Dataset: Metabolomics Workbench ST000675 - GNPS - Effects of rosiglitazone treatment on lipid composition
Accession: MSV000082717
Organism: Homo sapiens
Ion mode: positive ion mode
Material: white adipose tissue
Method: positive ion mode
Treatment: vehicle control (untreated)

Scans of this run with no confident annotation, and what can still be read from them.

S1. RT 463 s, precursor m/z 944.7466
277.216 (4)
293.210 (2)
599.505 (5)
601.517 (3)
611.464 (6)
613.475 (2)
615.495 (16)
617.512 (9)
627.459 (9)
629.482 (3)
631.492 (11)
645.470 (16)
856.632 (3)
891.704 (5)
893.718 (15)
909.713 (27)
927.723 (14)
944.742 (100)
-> Mass differences fit NH3 to 927.723, H2O + NH3 to 909.713.

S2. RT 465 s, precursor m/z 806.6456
195.102 (3) (C11H15O3+)
309.278 (2) (C20H37O2+)
505.355 (2) (C30H49O6+)
507.368 (31) (C30H51O6+)
509.382 (2) (C30H53O6+)
533.381 (36) (C32H53O6+)
575.501 (3) (C37H67O4+)
577.514 (19)
603.533 (5) (C39H71O4+)
771.620 (3)
771.654 (3)
789.629 (4) (C48H85O8+ loss of NH3)
806.647 (100) (C48H88NO8+ precursor)
-> Tentative composition C48H88NO8+.

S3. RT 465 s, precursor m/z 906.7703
491.375 (5) (C30H51O5+)
547.468 (12)
575.502 (13) (C37H67O4+)
589.480 (11) (C37H65O5+)
591.472 (5)
591.498 (10) (C37H67O5+)
597.485 (5)
601.516 (6) (C39H69O4+)
615.488 (9) (C35H67O8+)
617.506 (8)
853.725 (100) (C55H97O6+ loss of 2 H2O + NH3)
871.722 (32)
889.741 (4)
-> Tentative composition C55H104NO8+.

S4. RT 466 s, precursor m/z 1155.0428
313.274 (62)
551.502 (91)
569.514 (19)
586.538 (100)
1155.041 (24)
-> The ion is C70H140NO10+. Another ion of the same compound would help confirm this. Much of the strong signal is not assigned to this ion.

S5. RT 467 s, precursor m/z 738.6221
285.242 (4) (C17H33O3+)
311.255 (2)
337.271 (3)
439.341 (20) (C26H47O5+)
465.355 (37) (C28H49O5+)
467.370 (21)
493.387 (24) (C30H53O5+)
521.453 (2)
547.469 (32) (C35H63O4+ loss of C9H21NO3)
549.483 (39)
577.513 (2)
703.585 (2) (C44H79O6+ loss of H2O + NH3)
721.587 (3)
738.619 (100) (C44H84NO7+ precursor)
-> Tentative composition C44H84NO7+.

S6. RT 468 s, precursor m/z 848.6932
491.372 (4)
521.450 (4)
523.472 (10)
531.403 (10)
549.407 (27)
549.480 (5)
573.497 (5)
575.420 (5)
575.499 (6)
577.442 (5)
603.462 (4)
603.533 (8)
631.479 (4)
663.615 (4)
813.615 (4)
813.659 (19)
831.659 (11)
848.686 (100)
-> Mass differences fit H2O + NH3 to 813.659.

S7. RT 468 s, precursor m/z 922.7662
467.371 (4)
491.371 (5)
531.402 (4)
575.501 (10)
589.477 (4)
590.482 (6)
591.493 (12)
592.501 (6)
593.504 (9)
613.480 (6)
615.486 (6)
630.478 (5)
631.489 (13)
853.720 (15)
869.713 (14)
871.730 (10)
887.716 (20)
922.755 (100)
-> Tentative composition C55H104NO9+.

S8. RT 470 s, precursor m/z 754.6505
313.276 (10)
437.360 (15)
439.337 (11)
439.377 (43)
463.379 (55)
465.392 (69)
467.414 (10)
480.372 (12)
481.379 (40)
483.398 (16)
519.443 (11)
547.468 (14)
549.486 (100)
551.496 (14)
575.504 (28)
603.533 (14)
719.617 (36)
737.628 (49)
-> Mass differences fit NH3 to 737.628, H2O + NH3 to 719.617.

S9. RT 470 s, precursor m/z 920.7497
179.143 (4) (C12H19O+)
277.216 (11) (C18H29O2+)
573.483 (7)
575.502 (15) (C37H67O4+)
589.483 (36) (C37H65O5+)
591.497 (37) (C37H67O5+)
603.462 (3) (C37H63O6+)
605.476 (6) (C37H65O6+)
613.482 (25)
629.476 (41)
647.483 (4)
743.576 (3)
851.711 (4)
867.706 (8) (C55H95O7+ loss of 2 H2O + NH3)
869.718 (27)
885.715 (35) (C55H97O8+ loss of H2O + NH3)
903.723 (4)
920.751 (100) (C55H102NO9+ precursor)
-> Tentative composition C55H102NO9+. Likely class: Glycerolipids.

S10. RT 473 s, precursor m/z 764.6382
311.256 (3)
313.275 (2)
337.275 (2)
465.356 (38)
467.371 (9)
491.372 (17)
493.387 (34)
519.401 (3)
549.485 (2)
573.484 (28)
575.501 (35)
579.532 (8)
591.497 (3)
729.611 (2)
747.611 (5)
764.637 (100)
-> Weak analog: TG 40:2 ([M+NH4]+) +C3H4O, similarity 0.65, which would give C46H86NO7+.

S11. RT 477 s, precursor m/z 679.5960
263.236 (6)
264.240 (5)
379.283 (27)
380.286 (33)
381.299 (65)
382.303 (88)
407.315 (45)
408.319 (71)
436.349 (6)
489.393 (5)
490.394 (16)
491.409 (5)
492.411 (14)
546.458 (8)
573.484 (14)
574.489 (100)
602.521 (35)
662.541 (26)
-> Tentative composition C41H79N2O5+. Another ion of the same compound would help confirm this. Much of the strong signal is not assigned to this ion.

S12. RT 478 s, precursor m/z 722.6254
88.114 (29)
313.273 (4) (C19H37O3+)
423.309 (12) (C25H43O5+)
425.323 (15)
449.324 (23)
465.398 (6)
491.409 (4) (C31H55O4+)
575.500 (100) (C37H67O4+ loss of C7H17NO2)
577.517 (6) (C37H69O4+ loss of C7H15NO2)
603.530 (25)
705.570 (6)
-> Likely formula C44H80O6 ([M+NH4]+, ion C44H84NO6+).

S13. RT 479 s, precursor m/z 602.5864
250.253 (5) (C17H32N+)
262.254 (53) (C18H32N+)
280.265 (6) (C18H34NO+)
314.278 (3)
315.283 (2)
328.292 (4)
329.296 (3)
567.525 (24)
584.579 (9) (C40H74NO+ loss of H2O)
602.586 (100) (C40H76NO2+ precursor)
-> Probably Cer 40:2;O2, C40H77NO3, as [M+H-H2O]+.

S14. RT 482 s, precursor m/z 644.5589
203.180 (4) (C15H23+)
266.284 (6) (C18H36N+)
269.226 (9) (C20H29+)
287.238 (5) (C20H31O+)
359.257 (31) (C23H35O3+)
361.273 (100) (C23H37O3+)
387.289 (37) (C25H39O3+)
535.483 (4)
627.532 (54) (C41H71O4+ loss of NH3)
-> Tentative composition C41H74NO4+.

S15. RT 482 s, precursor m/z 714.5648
285.242 (11) (C17H33O3+)
313.273 (14) (C19H37O3+)
523.470 (100) (C33H63O4+ loss of C11H13NO2)
-> Tentative composition C44H76NO6+.

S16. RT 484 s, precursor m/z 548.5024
107.051 (21)
149.060 (45) (C9H9O2+)
163.112 (9) (C11H15O+)
167.070 (21) (C9H11O3+)
219.177 (4)
419.352 (95) (C27H47O3+ loss of C8H19N)
475.416 (100) (C31H55O3+ loss of C4H11N)
531.476 (12) (C35H63O3+ loss of NH3)
548.504 (74) (C35H66NO3+ precursor)
-> [M+NH4]+ of C35H62O3; probably Irganox 1076, CCCCCCCCCCCCCCCCCCOC(=O)CCc1cc(C(C)(C)C)c(O)c(C(C)(C)C)c1 or a near isomer. Likely class: Fatty Acyls.
Chance of each structure for C35H62O3 [M+NH4]+: Irganox 1076, CCCCCCCCCCCCCCCCCCOC(=O)CCc1cc(C(C)(C)C)c(O)c(C(C)(C)C)c1 (0.77) | octadecyl 3-(2,3-ditert-butyl-4-hydroxyphenyl)propanoate, CCCCCCCCCCCCCCCCCCOC(=O)CCc1ccc(O)c(C(C)(C)C)c1C(C)(C)C (0.03) | something else (0.20)

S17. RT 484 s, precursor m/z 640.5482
339.287 (5)
340.293 (5)
341.267 (15) (C20H37O4+)
353.267 (4) (C21H37O4+)
355.285 (17) (C21H39O4+)
367.284 (37) (C22H39O4+)
369.300 (26) (C22H41O4+)
381.300 (40) (C23H41O4+)
383.316 (10) (C23H43O4+)
395.313 (12) (C24H43O4+)
409.331 (4) (C25H45O4+)
465.393 (10) (C29H53O4+ loss of C9H21NO2)
479.407 (8) (C30H55O4+ loss of C8H19NO2)
535.471 (56) (C34H63O4+ loss of C4H11NO2)
563.502 (15) (C36H67O4+ loss of C2H7NO2)
605.539 (59) (C38H71NO4+•)
623.533 (4)
640.550 (100) (C38H74NO6+ precursor)
-> Tentative composition C38H74NO6+.

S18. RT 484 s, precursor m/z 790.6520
491.372 (42) (C30H51O5+)
493.388 (40) (C30H53O5+)
517.386 (12) (C32H53O5+)
519.402 (3) (C32H55O5+)
575.501 (5) (C37H67O4+)
599.510 (2)
600.508 (2)
601.517 (38) (C39H69O4+ loss of C9H19NO3)
605.549 (6) (C39H73O4+ loss of C9H15NO3)
755.614 (2) (C48H83O6+ loss of H2O + NH3)
773.624 (9)
790.651 (100) (C48H88NO7+ precursor)
-> Tentative composition C48H88NO7+.

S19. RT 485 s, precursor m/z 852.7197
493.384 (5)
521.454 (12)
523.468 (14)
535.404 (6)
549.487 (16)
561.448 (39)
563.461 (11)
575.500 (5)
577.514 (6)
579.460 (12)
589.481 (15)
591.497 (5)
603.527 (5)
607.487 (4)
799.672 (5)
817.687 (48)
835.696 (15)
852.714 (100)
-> Mass differences fit NH3 to 835.696, H2O + NH3 to 817.687.

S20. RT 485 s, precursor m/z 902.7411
277.217 (4) (C18H29O2+)
573.484 (6)
575.502 (4) (C37H67O4+)
587.462 (5)
589.479 (17) (C37H65O5+)
591.495 (8)
603.459 (6) (C37H63O6+)
603.523 (3)
611.463 (5)
613.480 (4) (C39H65O5+)
617.512 (4) (C39H69O5+)
629.473 (16)
631.487 (5)
743.582 (3) (C46H79O7+ loss of C9H21NO)
867.698 (25)
884.717 (3)
885.714 (50) (C55H97O8+ loss of NH3)
902.728 (100)
-> Tentative composition C55H100NO8+.

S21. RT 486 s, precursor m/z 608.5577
236.237 (23) (C16H30N+)
250.254 (24) (C17H32N+)
254.286 (6) (C17H36N+)
264.268 (5) (C18H34N+)
337.275 (64) (C21H37O3+)
572.575 (11)
590.586 (100)
591.532 (6) (C38H71O4+ loss of NH3)
-> The ion is C38H74NO4+. Likely class: Glycerolipids.

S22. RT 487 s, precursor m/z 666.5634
367.284 (8) (C22H39O4+)
369.088 (3)
369.300 (29) (C22H41O4+)
379.285 (3) (C23H39O4+)
381.300 (27) (C23H41O4+)
395.316 (22) (C24H43O4+)
407.316 (16) (C25H43O4+)
449.364 (4) (C28H49O4+)
477.392 (12) (C30H53O4+ loss of C10H23NO2)
479.408 (4) (C30H55O4+ loss of C10H21NO2)
491.409 (14) (C31H55O4+ loss of C9H21NO2)
519.444 (5) (C33H59O4+ loss of C7H17NO2)
561.487 (35) (C36H65O4+ loss of C4H11NO2)
589.518 (6) (C38H69O4+ loss of C2H7NO2)
631.556 (12) (C40H73NO4+•)
649.323 (4)
649.558 (5)
666.566 (100) (C40H76NO6+ precursor)
-> Tentative composition C40H76NO6+.

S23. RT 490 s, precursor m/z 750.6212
141.091 (5) (C8H13O2+)
453.356 (10) (C27H49O5+)
477.356 (25) (C29H49O5+)
547.470 (5) (C35H63O4+)
549.486 (7) (C35H65O4+)
575.502 (100) (C37H67O4+ loss of C8H17NO3)
750.621 (84) (C45H84NO7+ precursor)
-> Tentative composition C45H84NO7+.

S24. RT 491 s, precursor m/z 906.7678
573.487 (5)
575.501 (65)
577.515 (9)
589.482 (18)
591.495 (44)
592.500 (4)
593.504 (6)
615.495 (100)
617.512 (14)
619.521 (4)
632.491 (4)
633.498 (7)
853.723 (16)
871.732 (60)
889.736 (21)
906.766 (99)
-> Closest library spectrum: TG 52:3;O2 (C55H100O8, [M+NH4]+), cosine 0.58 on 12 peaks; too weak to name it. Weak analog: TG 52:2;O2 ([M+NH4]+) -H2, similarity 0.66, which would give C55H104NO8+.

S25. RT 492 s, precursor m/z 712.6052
155.106 (5) (C9H15O2+)
439.340 (23) (C26H47O5+)
467.375 (9) (C28H51O5+)
523.470 (100) (C33H63O4+ loss of C9H19NO3)
551.502 (6) (C35H67O4+ loss of C7H15NO3)
712.607 (78) (C42H82NO7+ precursor)
-> Tentative composition C42H82NO7+.
